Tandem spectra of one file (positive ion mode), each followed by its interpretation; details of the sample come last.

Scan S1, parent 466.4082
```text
#1 133.086  9999
#2 239.148  7533 <C10H23O6+>
#3 177.110  6493
#4 449.384  3037 <C25H53O6+>
#5 195.122  2812 <C8H19O5+>
#6 151.095  1223 <C6H15O4+>
#7 240.151  965
#8 450.383  817 <C24H52NO6+>
#9 299.293  782
#10 155.174  743
```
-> [M+NH4]+ of C25H52O6; a weak lead is CCCCCCCCCCCCCCCOCCOCCOCCOCCOCCO or something close to it. Likely class: Organooxygen compounds. It comes off at 10.2 min.
Chance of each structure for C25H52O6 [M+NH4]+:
0.54 CCCCCCCCCCCCCCCOCCOCCOCCOCCOCCO
0.46 something else

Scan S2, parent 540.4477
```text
#1 133.086  9999
#2 177.111  6562
#3 327.200  3698 <C14H31O8+>
#4 523.419  2915 <C28H59O8+>
#5 285.277  2534 <C18H37O2+>
#6 221.135  1554
#7 239.147  1290 <C10H23O6+>
#8 134.090  1009
#9 524.422  1004
#10 197.225  992 <C14H29+>
```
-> C28H62NO8+; most likely C28H58O8 as [M+NH4]+. No structure assigned. Likely class: Organooxygen compounds. A better scan would help confirm this. It comes off at 9.6 min.
Chance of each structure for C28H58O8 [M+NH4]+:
0.36 CCCCCCCCCCCCCCOCCOCCOCCOCCOCCOCCOCCO
0.64 something else

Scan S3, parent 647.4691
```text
#1 647.469  9999 <C33H68NaO10+ (precursor)>
#2 133.086  676
#3 177.111  376
#4 311.295  328 <C20H39O2+>
#5 144.075  238
#6 166.090  184
#7 377.211  175 <C16H34NaO8+>
#8 333.185  144
#9 210.113  135
#10 421.243  130 <C18H38NaO9+>
```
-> C33H68NaO10+; most likely C33H68O10 as [M+Na]+. No structure assigned. A better scan would help confirm this. It comes off at 10.0 min.
Chance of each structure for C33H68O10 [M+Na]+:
0.17 CCCCCCCCCCCCCCCOCCOCCOCCOCCOCCOCCOCCOCCOCCO
0.07 CCCCCCCCCCCCOCC(C)OCC(C)OCC(C)OCCOCCOCCOCCOCCOCCO
0.06 CCCCCCCCCCCCCOCCOCCOCCOCCOCCOCCOCCOCCOCCOCC
0.70 something else

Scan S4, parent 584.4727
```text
#1 133.086  9999
#2 177.112  7665
#3 567.443  2851 <C30H63O9+>
#4 285.275  2551
#5 371.225  2231 <C16H35O9+>
#6 221.137  1520
#7 197.226  1477 <C14H29+>
#8 568.453  1354
#9 329.304  1328
#10 584.469  1012 <C30H66NO9+ (precursor)>
```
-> [M+NH4]+ of C30H62O9; a weak lead is CCCCCCCCCCCCCCOCCOCCOCCOCCOCCOCCOCCOCCO or something close to it. Likely class: Organooxygen compounds. It comes off at 9.6 min.
Chance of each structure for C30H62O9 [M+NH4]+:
0.52 CCCCCCCCCCCCCCOCCOCCOCCOCCOCCOCCOCCOCCO
0.48 something else

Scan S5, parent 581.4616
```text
#1 283.262  9999 <C18H35O2+>
#2 177.111  7851
#3 133.086  6523
#4 144.076  3401
#5 284.261  2827
#6 221.141  2776
#7 377.215  2761
#8 419.218  1700
#9 333.186  1598
#10 421.241  1586
```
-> Best ion formula, uncertain: C31H65O9+. It comes off at 10.1 min.
Chance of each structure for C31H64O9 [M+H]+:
0.49 CCCCCCCCCCCCCCCOCCOCCOCCOCCOCCOCCOCCOCCO
0.51 something else

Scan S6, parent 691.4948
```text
#1 691.496  9999 <C35H72NaO11+ (precursor)>
#2 133.085  111
#3 311.291  64 <C20H39O2+>
#4 144.076  57
```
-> C35H72NaO11+; most likely C35H72O11 as [M+Na]+. No structure assigned. A better scan would help confirm this. It comes off at 10.0 min.
Chance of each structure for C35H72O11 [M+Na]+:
0.32 CCCCCCCCCCCCCCCOCCOCCOCCOCCOCCOCCOCCOCCOCCOCCO
0.06 CCCCCCCCCCCCCOCCOCCOCCOCCOCCOCCOCCOCCOCCOCCOCC
0.03 CCCCCCCCCCCCOCC(C)OCC(C)OCC(C)OCCOCCOCCOCCOCCOCCOCCO
0.59 something else

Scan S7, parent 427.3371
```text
#1 427.337  9999 <C23H48NaO5+ (precursor)>
#2 339.324  2109 <C22H43O2+>
#3 340.329  633
```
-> [M+Na]+ of C23H48O5; a weak lead is 2-[2-[2-(2-pentadecoxyethoxy)ethoxy]ethoxy]ethanol, CCCCCCCCCCCCCCCOCCOCCOCCOCCO or something close to it. Likely class: Organooxygen compounds. Another ion of the same compound would help confirm this. It comes off at 10.0 min.

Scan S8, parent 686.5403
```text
#1 133.086  9999
#2 177.111  5571
#3 211.240  1199 <C15H31+>
#4 117.091  1099 <C6H13O2+>
#5 669.516  1058 <C35H73O11+>
#6 221.140  917
#7 155.178  755 <C11H23+>
#8 686.544  697 <C35H76NO11+ (precursor)>
#9 134.090  672
#10 299.291  672 <C19H39O2+>
```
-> [M+NH4]+ of C35H72O11; a weak lead is CCCCCCCCCCCCCCCOCCOCCOCCOCCOCCOCCOCCOCCOCCOCCO or something close to it. It comes off at 10.0 min.
Chance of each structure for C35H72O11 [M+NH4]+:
0.50 CCCCCCCCCCCCCCCOCCOCCOCCOCCOCCOCCOCCOCCOCCOCCO
0.50 something else

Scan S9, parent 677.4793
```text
#1 677.479  9999 <C34H70NaO11+ (precursor)>
#2 133.085  2107
#3 177.111  1078
#4 144.075  978
#5 146.093  898
#6 102.069  875
#7 166.090  759
#8 124.081  646
#9 232.123  577
#10 283.266  475 <C18H35O2+>
```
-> [M+Na]+ of C34H70O11; a weak lead is CCCCCCCCCCCCCCOCCOCCOCCOCCOCCOCCOCCOCCOCCOCCO or something close to it. Another ion of the same compound would help confirm this. It comes off at 9.5 min.

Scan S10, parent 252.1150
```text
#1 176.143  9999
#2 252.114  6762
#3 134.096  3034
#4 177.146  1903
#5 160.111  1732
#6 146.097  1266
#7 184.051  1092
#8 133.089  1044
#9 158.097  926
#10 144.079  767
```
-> Neutral losses: C5H8 to 184.051. Ranked ion formulas (unconfirmed): C14H19ClNO+, score 0.30. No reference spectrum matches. It comes off at 14.2 min.

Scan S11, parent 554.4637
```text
#1 133.086  9999
#2 177.112  6659
#3 327.200  3210 <C14H31O8+>
#4 537.435  3147 <C29H61O8+>
#5 311.293  1857
#6 221.137  1355
#7 299.292  1229 <C19H39O2+>
#8 239.144  1205
#9 178.114  1196
#10 195.119  1064
```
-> [M+NH4]+ of C29H60O8; a weak lead is CCCCCCCCCCCCCCCOCCOCCOCCOCCOCCOCCOCCO or something close to it. It comes off at 10.1 min.
Chance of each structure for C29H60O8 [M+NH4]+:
0.53 CCCCCCCCCCCCCCCOCCOCCOCCOCCOCCOCCOCCO
0.47 something else

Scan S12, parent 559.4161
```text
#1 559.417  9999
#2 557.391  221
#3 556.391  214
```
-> Best ion formula, uncertain: C29H60NaO8+. A better scan would help confirm this. It comes off at 9.9 min.

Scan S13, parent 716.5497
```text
#1 133.085  9999
#2 177.112  8891
#3 716.548  6493 <C36H78NO12+ (precursor)>
#4 699.521  4040 <C36H75O12+>
#5 221.137  3696
#6 285.277  2566 <C18H37O2+>
#7 197.226  2312 <C14H29+>
#8 329.302  2269 <C20H41O3+>
#9 700.521  2101 <C35H74NO12+>
#10 265.164  1947 <C12H25O6+>
```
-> Best ion formula, uncertain: C36H78NO12+. It comes off at 9.5 min.

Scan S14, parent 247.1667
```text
#1 124.088  9999 <C6H10N3+>
#2 148.087  3857 <C8H10N3+>
#3 165.114  1243 <C8H13N4+>
#4 107.062  946 <C6H7N2+>
#5 125.090  785
#6 189.113  543 <C10H13N4+>
#7 149.089  320
```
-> Best ion formula, uncertain: C12H19N6+. It comes off at 14.3 min.

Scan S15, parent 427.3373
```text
#1 427.338  9999 <C23H48NaO5+ (precursor)>
#2 339.323  1421 <C22H43O2+>
#3 340.326  387
```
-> [M+Na]+ of C23H48O5; a weak lead is 2-[2-[2-(2-pentadecoxyethoxy)ethoxy]ethoxy]ethanol, CCCCCCCCCCCCCCCOCCOCCOCCOCCO or something close to it. Likely class: Organooxygen compounds. Another ion of the same compound would help confirm this. It comes off at 9.9 min.

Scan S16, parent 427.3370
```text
#1 427.337  9999 <C23H48NaO5+ (precursor)>
#2 339.324  5170 <C22H43O2+>
#3 340.325  884
```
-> [M+Na]+ of C23H48O5; a weak lead is 2-[2-[2-(2-pentadecoxyethoxy)ethoxy]ethoxy]ethanol, CCCCCCCCCCCCCCCOCCOCCOCCOCCO or something close to it. Likely class: Organooxygen compounds. Another ion of the same compound would help confirm this. It comes off at 10.0 min.

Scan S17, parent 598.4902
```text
#1 133.086  9999
#2 177.112  7060
#3 581.460  2170 <C31H65O9+>
#4 371.226  1991 <C16H35O9+>
#5 211.241  1272 <C15H31+>
#6 299.293  1236 <C19H39O2+>
#7 221.136  953
#8 343.319  867
#9 327.198  835
#10 598.484  790 <C31H68NO9+ (precursor)>
```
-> [M+NH4]+ of C31H64O9; a weak lead is CCCCCCCCCCCCCCCOCCOCCOCCOCCOCCOCCOCCOCCO or something close to it. Likely class: Organooxygen compounds. It comes off at 10.1 min.
Chance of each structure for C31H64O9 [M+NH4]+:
0.41 CCCCCCCCCCCCCCCOCCOCCOCCOCCOCCOCCOCCOCCO
0.59 something else

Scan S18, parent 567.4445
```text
#1 311.292  9999 <C20H39O2+>
#2 215.127  9389 <C11H19O4+>
#3 133.085  1965
#4 177.111  1841
#5 312.296  1449
#6 221.140  599
#7 216.131  582
#8 125.097  563 <C8H13O+>
#9 111.115  425
#10 283.174  362
```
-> C30H63O9+; most likely C30H62O9 as [M+H]+. No structure assigned. A better scan would help confirm this. It comes off at 9.6 min.
Chance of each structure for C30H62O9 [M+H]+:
0.35 CCCCCCCCCCCCCCOCCOCCOCCOCCOCCOCCOCCOCCO
0.65 something else

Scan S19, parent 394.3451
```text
#1 394.344  9999 <C28H44N+ (precursor)>
#2 134.096  2383 <C9H12N+>
#3 322.251  1492 <C23H32N+ (piece *C(C)(C)c1ccc(Nc2ccc(C(C)(C)CC(C)(C)C)cc2)cc1)>
#4 323.255  520
```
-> [M+H]+ of C28H43N, probably DODPA, CC(C)(C)CC(C)(C)c1ccc(Nc2ccc(C(C)(C)CC(C)(C)C)cc2)cc1. Likely class: Benzene and substituted derivatives. It comes off at 12.0 min.
Chance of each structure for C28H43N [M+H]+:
0.70 DODPA, CC(C)(C)CC(C)(C)c1ccc(Nc2ccc(C(C)(C)CC(C)(C)C)cc2)cc1
0.12 CCCCCC(C)(C)c1ccc(Nc2ccc(C(C)(C)CCCCC)cc2)cc1
0.04 CCC(C)(C)C(C)(C)c1ccc(Nc2ccc(C(C)(C)C(C)(C)CC)cc2)cc1
0.14 something else

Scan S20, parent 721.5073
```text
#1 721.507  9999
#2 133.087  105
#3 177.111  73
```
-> C36H74NaO12+; most likely C36H74O12 as [M+Na]+. No structure assigned. Likely class: Organooxygen compounds. Another ion of the same compound would help confirm this. It comes off at 9.5 min.

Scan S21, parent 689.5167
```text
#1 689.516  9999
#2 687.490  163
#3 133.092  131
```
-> Best ion formula, uncertain: C38H74O8P+. A better scan would help confirm this. It comes off at 11.3 min.

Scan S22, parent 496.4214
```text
#1 133.086  9999
#2 177.111  5722
#3 283.174  4248 <C12H27O7+>
#4 479.395  3586 <C26H55O7+>
#5 195.121  1579 <C8H19O5+>
#6 197.225  1427 <C14H29+>
#7 285.276  1382
#8 239.148  1054 <C10H23O6+>
#9 141.163  721 <C10H21+>
#10 151.094  705
```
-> C26H58NO7+; most likely C26H54O7 as [M+NH4]+. No structure assigned. Likely class: Organooxygen compounds. A better scan would help confirm this. It comes off at 9.7 min.
Chance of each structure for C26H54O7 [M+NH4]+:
0.35 3,6,9,12,15,18-Hexaoxadotriacontan-1-ol, CCCCCCCCCCCCCCOCCOCCOCCOCCOCCOCCO
0.06 CCCCCCCCCCCCC(C)OCCOCCOCCOCCOCCOCCO (in silico)
0.59 something else

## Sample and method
Study organism: Homo sapiens
Instrument: maXis
Sample: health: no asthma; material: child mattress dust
Data set: Mattress Dust
Tags: asthma
MassIVE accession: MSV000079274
